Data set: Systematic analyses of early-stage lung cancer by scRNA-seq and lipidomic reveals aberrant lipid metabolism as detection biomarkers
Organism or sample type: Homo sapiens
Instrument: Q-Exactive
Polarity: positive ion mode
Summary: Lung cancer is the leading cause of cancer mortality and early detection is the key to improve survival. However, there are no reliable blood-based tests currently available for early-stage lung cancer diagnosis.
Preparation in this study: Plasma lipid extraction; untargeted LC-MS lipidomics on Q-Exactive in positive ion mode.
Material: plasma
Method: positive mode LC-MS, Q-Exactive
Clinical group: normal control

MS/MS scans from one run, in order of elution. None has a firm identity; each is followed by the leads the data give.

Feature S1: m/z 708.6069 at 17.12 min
strong (>30%): 81.071 [C6H9+] 95.086 [C7H11+] 109.102 [C8H13+] 159.117 [C12H15+] 367.337 [C27H43+] 399.364 403.314 655.605
medium (5-30%): 69.071 [C5H9+] 71.086 [C5H11+] 83.086 [C6H11+] 97.102 [C7H13+] 105.071 [C8H9+] 107.086 [C8H11+] 121.102 [C9H13+] 133.102 [C10H13+] 161.133 [C12H17+] 384.372
Annotation: Ion formula probably C44H83ClNO3+.

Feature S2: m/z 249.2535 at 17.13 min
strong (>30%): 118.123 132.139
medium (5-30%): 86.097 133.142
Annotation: By mass alone: 132.139 C7H18NO+, 118.123 C6H16NO+.

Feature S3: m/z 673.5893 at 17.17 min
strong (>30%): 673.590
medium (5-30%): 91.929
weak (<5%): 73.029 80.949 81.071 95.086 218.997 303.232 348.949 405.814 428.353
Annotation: The ion is C45H78NaO2+. This ion alone may not settle the call.

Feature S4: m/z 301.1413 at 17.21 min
strong (>30%): 301.142 [C16H22NaO4+ precursor]
medium (5-30%): 91.932 106.065
weak (<5%): 59.061 67.055 [C5H7+] 80.948 81.071 [C6H9+] 89.060 93.070 [C7H9+] 95.086 [C7H11+] 97.102 [C7H13+] 107.086 [C8H11+] 109.101 [C8H13+] 121.102 [C9H13+] 133.102 [C10H13+] 147.117 [C11H15+] 175.150 [C13H19+] 189.165 [C14H21+]
Annotation: Ion formula probably C16H22NaO4+.

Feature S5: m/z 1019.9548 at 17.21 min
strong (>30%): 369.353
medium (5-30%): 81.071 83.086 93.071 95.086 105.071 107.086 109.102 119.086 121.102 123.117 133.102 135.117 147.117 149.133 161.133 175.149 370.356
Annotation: By mass alone: 135.117 C10H15+, 133.102 C10H13+, 123.117 C9H15+, 121.102 C9H13+, 119.086 C9H11+, 109.102 C8H13+, 107.086 C8H11+, 105.071 C8H9+, 95.086 C7H11+, 93.071 C7H9+, 83.086 C6H11+, 81.071 C6H9+.

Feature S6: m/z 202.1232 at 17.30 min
strong (>30%): 174.092 [C11H12NO+ (loss of C2H4)] 202.123 [C13H16NO+ precursor]
weak (<5%): 81.071 [C6H9+] 93.071 95.086 [C7H11+] 102.092 105.071 [C8H9+ (loss of C5H7NO)] 107.086 [C8H11+ (loss of C5H5NO)] 109.102 [C8H13+ (loss of C5H3NO)] 121.102 [C9H13+ (loss of C4H3NO)] 147.117 [C11H15+ (loss of C2HNO)] 173.084 175.095
Annotation: Likely formula C13H15NO ([M+H]+, ion C13H16NO+). Likely class: Quinolines and derivatives.
Chance of each structure for C13H15NO [M+H]+: 6-ethoxy-2,4-dimethylquinoline, CCOc1ccc2nc(C)cc(C)c2c1, p=0.45; something else, p=0.55

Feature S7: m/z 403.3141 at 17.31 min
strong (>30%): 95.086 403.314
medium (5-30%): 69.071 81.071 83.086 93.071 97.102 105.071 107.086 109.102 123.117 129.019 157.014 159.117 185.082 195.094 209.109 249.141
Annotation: By mass alone: 123.117 C9H15+, 109.102 C8H13+, 107.086 C8H11+, 105.071 C8H9+, 97.102 C7H13+, 95.086 C7H11+, 93.071 C7H9+, 83.086 C6H11+, 81.071 C6H9+, 69.071 C5H9+.

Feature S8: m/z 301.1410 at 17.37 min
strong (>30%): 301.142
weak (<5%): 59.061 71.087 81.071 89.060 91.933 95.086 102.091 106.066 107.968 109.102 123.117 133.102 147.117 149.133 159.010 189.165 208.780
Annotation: Ion formula probably C16H22NaO4+.

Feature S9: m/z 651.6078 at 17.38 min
strong (>30%): 81.071 [C6H9+] 95.086 [C7H11+] 159.117 [C12H15+] 161.133 [C12H17+] 367.337 [C27H43+] 651.610 [C45H79O2+ precursor]
medium (5-30%): 59.061 69.071 [C5H9+] 91.931 105.070 [C8H9+] 107.087 [C8H11+] 109.102 [C8H13+] 123.117 [C9H15+] 133.101 [C10H13+] 147.118 [C11H15+] 173.133 [C13H17+] 363.328 [C24H43O2+] 369.353 [C27H45+]
Annotation: Likely formula C45H78O2 ([M+H]+, ion C45H79O2+).

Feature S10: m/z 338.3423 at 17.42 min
strong (>30%): 59.061 60.082 [C3H10N+] 69.071 [C5H9+] 83.086 [C6H11+] 97.102 [C7H13+] 338.343 [C22H44NO+ precursor]
medium (5-30%): 55.055 [C4H7+] 57.071 [C4H9+] 67.055 [C5H7+] 71.086 [C5H11+] 81.071 [C6H9+] 95.087 [C7H11+] 109.102 [C8H13+] 111.117 [C8H15+] 121.101 [C9H13+] 135.117 [C10H15+] 303.305 [C22H39+ (loss of H2O + NH3)] 321.316 [C22H41O+ (loss of NH3)]
Annotation: Likely formula C22H43NO ([M+H]+, ion C22H44NO+).

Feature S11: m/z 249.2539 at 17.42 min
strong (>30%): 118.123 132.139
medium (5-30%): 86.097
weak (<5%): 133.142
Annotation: By mass alone: 132.139 C7H18NO+, 118.123 C6H16NO+.

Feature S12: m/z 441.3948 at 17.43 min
strong (>30%): 59.061 71.086 [C5H11+] 101.060 [C5H9O2+] 111.045 [C6H7O2+] 129.055 [C6H9O3+] 147.066 [C6H11O4+]
medium (5-30%): 57.071 [C4H9+] 85.102 [C6H13+] 87.045 [C4H7O2+] 88.113 91.931 102.128 311.259 [C19H35O3+]
Annotation: Likely formula C27H52O4 ([M+H]+, ion C27H53O4+). Likely class: Fatty Acyls.
Chance of each structure for C27H52O4 [M+H]+: CCCCCCCCCCCCCOC(=O)CCCCC(=O)OCCCCCCCC (in silico), p=0.14; something else, p=0.86

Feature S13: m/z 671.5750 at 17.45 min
strong (>30%): 73.029 [C3H5O2+] 91.932 671.573 [C45H76NaO2+ precursor]
medium (5-30%): 60.045 69.070 [C5H9+] 71.086 [C5H11+] 81.071 [C6H9+] 83.086 [C6H11+] 89.060 95.086 [C7H11+] 97.102 [C7H13+] 109.101 [C8H13+] 119.086 [C9H11+] 121.101 [C9H13+] 161.132 303.233 371.366 648.475
Annotation: Tentatively the lipid CE 18:2 (C45H76O2, [M+Na]+). This scan alone may not settle the call.

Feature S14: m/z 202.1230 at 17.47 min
strong (>30%): 174.092 [C11H12NO+ (loss of C2H4)] 202.123 [C13H16NO+ precursor]
weak (<5%): 175.095
Annotation: Tentatively 6-ethoxy-2,4-dimethylquinoline, CCOc1ccc2nc(C)cc(C)c2c1 (C13H15NO, [M+H]+).
Chance of each structure for C13H15NO [M+H]+: 6-ethoxy-2,4-dimethylquinoline, CCOc1ccc2nc(C)cc(C)c2c1, p=0.66; something else, p=0.34

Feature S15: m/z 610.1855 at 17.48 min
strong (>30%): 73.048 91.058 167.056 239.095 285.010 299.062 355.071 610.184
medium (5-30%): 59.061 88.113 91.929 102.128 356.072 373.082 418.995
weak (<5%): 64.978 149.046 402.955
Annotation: Likely siloxane background ion.
